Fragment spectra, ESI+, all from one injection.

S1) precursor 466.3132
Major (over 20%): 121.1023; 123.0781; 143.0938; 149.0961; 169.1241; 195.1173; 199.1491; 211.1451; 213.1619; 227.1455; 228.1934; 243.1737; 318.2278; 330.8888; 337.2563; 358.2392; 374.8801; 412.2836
[M+H]+ of C26H43NO6; a weak lead is glycocholic acid, CC(CCC(=O)NCC(=O)O)C1CCC2C3C(O)CC4CC(O)CCC4(C)C3CC(O)C12C or something close to it. Eluted at 4.5 min.
Annotated peaks: m/z 121.1023 C9H13+; m/z 149.0961 C10H13O+; m/z 169.1241 C10H17O2+; m/z 195.1173 C15H15+; m/z 199.1491 C15H19+; m/z 213.1619 C16H21+; m/z 227.1455 C16H19O+; m/z 228.1934 C13H26NO2+; m/z 243.1737 C17H23O+; m/z 318.2278 C16H32NO5+; m/z 412.2836 C26H38NO3+

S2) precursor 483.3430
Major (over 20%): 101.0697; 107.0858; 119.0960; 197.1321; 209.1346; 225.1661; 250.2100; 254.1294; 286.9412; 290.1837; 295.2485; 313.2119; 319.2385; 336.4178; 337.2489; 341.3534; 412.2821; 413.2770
[M+NH4]+ of C26H43NO6; a weak lead is glycocholic acid, CC(CCC(=O)NCC(=O)O)C1CCC2C3C(O)CC4CC(O)CCC4(C)C3CC(O)C12C or something close to it. Eluted at 5.2 min.
Annotated peaks: m/z 101.0697 C4H9N2O+; m/z 107.0858 C8H11+; m/z 197.1321 C15H17+; m/z 209.1346 C16H17+; m/z 225.1661 C17H21+; m/z 313.2119 C16H29N2O4+; m/z 412.2821 C26H38NO3+
Chance of each structure for C26H43NO6 [M+NH4]+: CC(CCC(=O)NCC(=O)O)C1CCC2C3CC(O)C4CC(O)CCC4(C)C3CC(O)C12C (13%); glycocholic acid, CC(CCC(=O)NCC(=O)O)C1CCC2C3C(O)CC4CC(O)CCC4(C)C3CC(O)C12C (10%); glycohyocholic acid, CC(CCC(=O)NCC(=O)O)C1CCC2C3C(O)C(O)C4CC(O)CCC4(C)C3CCC12C (5%); CC(CCC(=O)NCC(=O)O)C1CCC2C3(O)CCC4CC(O)CCC4(C)C3CC(O)C12C (4%); CC(CCC(=O)O)C1CCC2C3C(O)CC4CC(OC(=O)CN)CCC4(C)C3CC(O)C12C (3%); something else (65%)

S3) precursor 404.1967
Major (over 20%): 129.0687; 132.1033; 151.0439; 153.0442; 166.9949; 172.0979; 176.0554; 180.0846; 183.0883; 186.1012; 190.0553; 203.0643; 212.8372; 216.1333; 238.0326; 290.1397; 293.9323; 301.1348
Tentative composition C21H27FN3O4+. Eluted at 5.2 min.
Annotated peaks: m/z 129.0687 C10H9+; m/z 132.1033 C6H14NO2+; m/z 172.0979 C8H14NO3+; m/z 186.1012 C11H12N3+; m/z 216.1333 C9H18N3O3+; m/z 290.1397 C16H20NO4+
Chance of each structure for C21H26FN3O4 [M+H]+: premafloxacin, CNC(C)C1CCN(c2c(F)cc3c(=O)c(C(=O)O)cn(C4CC4)c3c2OC)C1 (33%); something else (67%)

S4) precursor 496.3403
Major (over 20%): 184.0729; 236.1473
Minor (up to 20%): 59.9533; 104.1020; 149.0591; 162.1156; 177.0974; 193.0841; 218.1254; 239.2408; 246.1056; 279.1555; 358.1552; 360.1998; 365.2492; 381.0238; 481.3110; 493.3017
Tentative composition C24H51NO7P+. Eluted at 6.5 min.
Annotated peaks: m/z 149.0591 C9H9O2+; m/z 184.0729 C5H15NO4P+; m/z 193.0841 C11H13O3+

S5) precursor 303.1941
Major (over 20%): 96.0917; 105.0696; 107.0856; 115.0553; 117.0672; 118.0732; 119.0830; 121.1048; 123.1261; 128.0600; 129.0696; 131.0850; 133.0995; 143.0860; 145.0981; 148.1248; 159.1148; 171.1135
Tentative composition C19H27O3+. Some main peaks are unassigned, so the spectrum may be mixed. Eluted at 7.7 min.

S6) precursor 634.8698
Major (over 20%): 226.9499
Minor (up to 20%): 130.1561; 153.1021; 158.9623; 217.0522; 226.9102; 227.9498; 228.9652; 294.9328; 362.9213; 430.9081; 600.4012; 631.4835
Likely inorganic or metal-containing ion. Eluted at 13.2 min.

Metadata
Organisms in the study include: Acropora, Porites
MS platform: maXis
Sample: material: coral or algae tissue disc; method: maXis qTOF positive mode; extract: 70% methanol; setting: Flint island; transect sample: C
Dataset: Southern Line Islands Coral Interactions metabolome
